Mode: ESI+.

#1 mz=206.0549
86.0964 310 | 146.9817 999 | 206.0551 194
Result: Likely Phosphocholine, C[N+](C)(C)CCOP(=O)([O-])O (C5H14NO4P, [M+Na]+). Retention 1222 s.
Structure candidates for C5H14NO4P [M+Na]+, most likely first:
  Phosphocholine, C[N+](C)(C)CCOP(=O)([O-])O, p=0.90
  none of these, p=0.10

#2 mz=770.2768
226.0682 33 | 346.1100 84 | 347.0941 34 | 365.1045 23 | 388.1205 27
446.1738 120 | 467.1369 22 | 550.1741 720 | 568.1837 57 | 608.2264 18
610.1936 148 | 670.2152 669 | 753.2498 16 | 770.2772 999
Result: C28H49N3NaO20+; most likely C28H49N3O20 as [M+Na]+. No structure assigned. Likely class: Organooxygen compounds. Retention 1214 s.

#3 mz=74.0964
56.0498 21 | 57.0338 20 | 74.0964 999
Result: Ion formula C4H12N+; adduct and structure open. Retention 1441 s.

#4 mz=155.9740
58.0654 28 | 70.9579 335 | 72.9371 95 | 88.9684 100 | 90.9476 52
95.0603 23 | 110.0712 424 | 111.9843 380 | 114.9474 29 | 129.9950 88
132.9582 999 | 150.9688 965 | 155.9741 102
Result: Likely inorganic or metal-containing ion. Retention 1362 s.

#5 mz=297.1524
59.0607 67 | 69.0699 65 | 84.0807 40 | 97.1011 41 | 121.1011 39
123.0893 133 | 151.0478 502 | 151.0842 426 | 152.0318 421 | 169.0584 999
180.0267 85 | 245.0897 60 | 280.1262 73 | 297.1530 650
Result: Tentatively Lys-Gln, NCCCCC(N)C(=O)NC(CCC(N)=O)C(=O)O or a related isomer (C11H22N4O4, [M+Na]+). Retention 1245 s.
Structure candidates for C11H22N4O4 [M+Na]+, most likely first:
  Lys-Gln, NCCCCC(N)C(=O)NC(CCC(N)=O)C(=O)O, p=0.28
  none of these, p=0.72

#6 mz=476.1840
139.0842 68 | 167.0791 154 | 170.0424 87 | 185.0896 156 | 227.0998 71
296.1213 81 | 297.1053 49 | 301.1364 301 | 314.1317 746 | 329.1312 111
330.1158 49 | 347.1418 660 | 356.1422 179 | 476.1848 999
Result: Ion formula probably C17H31N3NaO11+. Retention 1262 s.

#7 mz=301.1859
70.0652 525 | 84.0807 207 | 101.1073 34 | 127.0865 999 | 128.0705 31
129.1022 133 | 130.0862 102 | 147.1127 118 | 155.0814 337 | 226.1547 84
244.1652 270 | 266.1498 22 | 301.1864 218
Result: Tentatively glycylprolyllysine, NCCCCC(NC(=O)C1CCCN1C(=O)CN)C(=O)O or a related isomer (C13H24N4O4, [M+H]+). Likely class: Polypeptides. Retention 1307 s.
Structure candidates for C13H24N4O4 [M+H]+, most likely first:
  glycylprolyllysine, NCCCCC(NC(=O)C1CCCN1C(=O)CN)C(=O)O, p=0.54
  none of these, p=0.46

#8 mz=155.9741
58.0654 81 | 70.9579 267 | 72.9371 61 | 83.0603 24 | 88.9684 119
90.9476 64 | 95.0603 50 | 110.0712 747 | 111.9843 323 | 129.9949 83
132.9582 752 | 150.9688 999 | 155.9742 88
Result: Likely inorganic or metal-containing ion. Retention 1205 s.

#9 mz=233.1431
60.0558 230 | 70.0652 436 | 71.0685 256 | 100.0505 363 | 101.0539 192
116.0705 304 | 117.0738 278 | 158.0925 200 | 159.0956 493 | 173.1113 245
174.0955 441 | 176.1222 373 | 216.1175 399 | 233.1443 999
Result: Ion formula C8H18N5O3+; adduct and structure open. The selected precursor is its M+1 isotope peak. Retention 1293 s.

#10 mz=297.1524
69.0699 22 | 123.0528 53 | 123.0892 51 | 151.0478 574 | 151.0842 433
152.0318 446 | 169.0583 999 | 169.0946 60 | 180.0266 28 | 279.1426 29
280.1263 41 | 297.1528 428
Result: Tentatively Lys-Gln, NCCCCC(N)C(=O)NC(CCC(N)=O)C(=O)O or a related isomer (C11H22N4O4, [M+Na]+). Likely class: Carboxylic acids and derivatives. Retention 1207 s.
Structure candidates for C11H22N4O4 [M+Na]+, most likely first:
  Lys-Gln, NCCCCC(N)C(=O)NC(CCC(N)=O)C(=O)O, p=0.46
  none of these, p=0.54

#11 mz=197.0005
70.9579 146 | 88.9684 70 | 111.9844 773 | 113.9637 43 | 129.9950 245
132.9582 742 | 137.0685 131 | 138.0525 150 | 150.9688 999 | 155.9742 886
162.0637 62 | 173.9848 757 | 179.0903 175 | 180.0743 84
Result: Likely inorganic or metal-containing ion. Retention 1341 s.

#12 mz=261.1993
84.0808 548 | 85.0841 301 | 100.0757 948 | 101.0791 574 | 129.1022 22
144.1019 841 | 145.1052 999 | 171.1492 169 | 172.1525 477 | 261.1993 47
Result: C12H26N3O3+; most likely C12H25N3O3 as [M+H]+. No structure assigned. The selected precursor is its M+1 isotope peak. Retention 1324 s.

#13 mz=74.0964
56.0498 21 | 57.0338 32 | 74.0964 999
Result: Ion formula probably C4H12N+. Retention 1492 s.

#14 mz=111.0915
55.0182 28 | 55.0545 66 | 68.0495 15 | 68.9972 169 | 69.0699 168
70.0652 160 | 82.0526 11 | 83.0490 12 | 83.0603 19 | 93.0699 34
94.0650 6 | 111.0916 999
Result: Ion formula C6H11N2+; adduct and structure open. Retention 1402 s.

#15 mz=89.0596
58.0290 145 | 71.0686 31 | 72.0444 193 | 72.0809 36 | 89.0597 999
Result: Ion formula probably C4H9O2+. Another ion of the same compound would help confirm this. Retention 1576 s.

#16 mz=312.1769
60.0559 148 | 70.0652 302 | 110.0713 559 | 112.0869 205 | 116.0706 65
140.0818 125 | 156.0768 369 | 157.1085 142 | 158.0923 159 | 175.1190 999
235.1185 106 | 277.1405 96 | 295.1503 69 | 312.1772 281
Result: Tentatively arginylhistidine, N=C(N)NCCCC(N)C(=O)NC(Cc1cnc[nH]1)C(=O)O or a related isomer (C12H21N7O3, [M+H]+). Likely class: Carboxylic acids and derivatives. Retention 1278 s.
Structure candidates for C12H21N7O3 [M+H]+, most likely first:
  arginylhistidine, N=C(N)NCCCC(N)C(=O)NC(Cc1cnc[nH]1)C(=O)O, p=0.32
  histidylarginine, NC(N)=NCCCC(NC(=O)C(N)Cc1cnc[nH]1)C(=O)O, p=0.05
  none of these, p=0.63

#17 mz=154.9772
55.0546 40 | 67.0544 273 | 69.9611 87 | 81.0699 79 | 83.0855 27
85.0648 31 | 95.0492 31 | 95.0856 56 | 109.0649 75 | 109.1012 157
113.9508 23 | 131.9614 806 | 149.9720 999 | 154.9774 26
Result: No annotation. Retention 1506 s.

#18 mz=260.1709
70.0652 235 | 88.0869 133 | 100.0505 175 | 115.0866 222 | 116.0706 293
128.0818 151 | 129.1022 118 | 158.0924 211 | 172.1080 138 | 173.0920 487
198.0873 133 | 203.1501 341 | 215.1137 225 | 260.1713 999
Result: C10H22N5O3+; most likely C10H21N5O3 as [M+H]+. No structure assigned. Likely class: Carboxylic acids and derivatives. Retention 1235 s.
Structure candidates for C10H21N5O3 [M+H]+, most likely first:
  CN(C)C(=N)NCCCC(NC(=O)CN)C(=O)O (in silico), p=0.13
  CN(C)C(=N)NCCCC(N)C(=O)NCC(=O)O (in silico), p=0.06
  none of these, p=0.81

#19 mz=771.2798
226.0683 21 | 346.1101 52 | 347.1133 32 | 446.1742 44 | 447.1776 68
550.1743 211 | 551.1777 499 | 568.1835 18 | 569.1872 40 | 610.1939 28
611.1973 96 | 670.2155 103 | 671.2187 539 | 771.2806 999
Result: Ion formula probably C28H49N3NaO20+. Likely class: Organooxygen compounds. The selected precursor is its M+1 isotope peak. Retention 1216 s.

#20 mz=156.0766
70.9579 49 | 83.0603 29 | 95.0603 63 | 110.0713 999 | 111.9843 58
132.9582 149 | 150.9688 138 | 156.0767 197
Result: Tentatively histidine, NC(Cc1c[nH]cn1)C(=O)O (C6H9N3O2, [M+H]+). Retention 1230 s.
Structure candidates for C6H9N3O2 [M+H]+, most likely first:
  histidine, NC(Cc1c[nH]cn1)C(=O)O, p=0.67
  none of these, p=0.33

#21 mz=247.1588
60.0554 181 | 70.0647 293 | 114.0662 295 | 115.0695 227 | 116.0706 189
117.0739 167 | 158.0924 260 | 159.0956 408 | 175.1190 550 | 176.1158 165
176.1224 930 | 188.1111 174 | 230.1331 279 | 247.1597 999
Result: Ion formula C9H20N5O3+; adduct and structure open. The selected precursor is its M+1 isotope peak. Retention 1239 s.

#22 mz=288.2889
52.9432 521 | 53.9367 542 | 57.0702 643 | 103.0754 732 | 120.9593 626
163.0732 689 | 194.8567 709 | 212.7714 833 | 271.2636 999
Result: Tentatively FA 17:0, CCCCCCCCCCCCCCCCC(=O)O or a related isomer (C17H34O2, [M+NH4]+). Retention 1571 s.

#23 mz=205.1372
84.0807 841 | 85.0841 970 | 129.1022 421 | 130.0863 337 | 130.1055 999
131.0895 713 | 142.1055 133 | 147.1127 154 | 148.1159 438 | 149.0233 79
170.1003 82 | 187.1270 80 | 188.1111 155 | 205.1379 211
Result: Ion formula C8H18N3O3+; adduct and structure open. The selected precursor is its M+1 isotope peak. Retention 1302 s.

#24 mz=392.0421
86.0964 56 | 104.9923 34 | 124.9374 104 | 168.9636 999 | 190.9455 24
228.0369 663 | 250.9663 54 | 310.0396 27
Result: Small ions: 86.0964 C5H12N+. Retention 1200 s.

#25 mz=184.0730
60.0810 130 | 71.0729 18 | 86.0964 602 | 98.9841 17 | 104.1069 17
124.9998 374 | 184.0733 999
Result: Ion formula C10H11NNaO+; adduct and structure open. Possibly formed in the source. Retention 1229 s.

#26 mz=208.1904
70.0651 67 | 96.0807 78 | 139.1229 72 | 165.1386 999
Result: Unknown. Retention 1540 s.

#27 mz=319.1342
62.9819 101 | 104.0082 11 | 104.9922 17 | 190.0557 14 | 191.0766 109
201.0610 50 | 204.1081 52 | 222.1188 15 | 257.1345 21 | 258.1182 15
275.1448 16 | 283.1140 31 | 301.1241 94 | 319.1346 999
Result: Neutral losses: H2O to 301.1241, 2 H2O to 283.1140, CO2 to 275.1448. Retention 1207 s.

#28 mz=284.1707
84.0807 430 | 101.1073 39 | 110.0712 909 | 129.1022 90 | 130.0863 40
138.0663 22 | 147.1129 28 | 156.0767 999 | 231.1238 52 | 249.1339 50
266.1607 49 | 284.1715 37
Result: Tentatively Histidinyl-Lysine, NCCCCC(NC(=O)C(N)Cc1c[nH]cn1)C(=O)O or a related isomer (C12H21N5O3, [M+H]+). Retention 1300 s.
Structure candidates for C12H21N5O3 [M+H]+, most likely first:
  Histidinyl-Lysine, NCCCCC(NC(=O)C(N)Cc1c[nH]cn1)C(=O)O, p=0.54
  none of these, p=0.46

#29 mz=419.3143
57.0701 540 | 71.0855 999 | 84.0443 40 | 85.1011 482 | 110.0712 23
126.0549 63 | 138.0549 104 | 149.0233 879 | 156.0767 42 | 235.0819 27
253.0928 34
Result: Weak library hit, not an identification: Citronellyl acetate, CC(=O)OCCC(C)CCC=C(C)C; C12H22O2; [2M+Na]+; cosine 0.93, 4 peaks. Candidate ion formulas, none certain: C26H43O4+, score 0.82. If right, neutral C26H42O4, [M+H]+. Small ions: 85.1011 C6H13+, 71.0855 C5H11+, 57.0701 C4H9+. Retention 1233 s.

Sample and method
Organism: Mus musculus
MS platform: Thermo Exactive Plus Orbitrap
Sample: material: bone marrow-derived macrophages; genotype: wild type; method: HILIC, positive mode; treatment: cystine starvation; time: 9 h; chromatography: HILIC; XBridge BEH Amide (150 x 2.1mm, 2.5um)
Study: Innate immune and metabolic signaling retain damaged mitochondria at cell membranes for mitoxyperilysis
